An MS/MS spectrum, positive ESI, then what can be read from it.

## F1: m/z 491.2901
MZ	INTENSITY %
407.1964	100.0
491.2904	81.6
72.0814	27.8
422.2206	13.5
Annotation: Best ion formula, uncertain: C30H39N2O4+. Estimated probability 0.76. Observed at 12.5 min.
Peaks: 491.2904 C30H39N2O4+ precursor; 422.2206 C25H30N2O4+•; 407.1964 C24H27N2O4+; 72.0814 C4H10N+

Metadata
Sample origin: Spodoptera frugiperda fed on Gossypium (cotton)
Instrument: Q Exactive
Preparation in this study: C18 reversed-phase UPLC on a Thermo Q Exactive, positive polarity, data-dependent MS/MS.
Run details: method: C18 reversed phase UPLC, positive mode, Q Exactive; material: larval midgut content
Data set: Massive Cotton pos gutcontent faeces
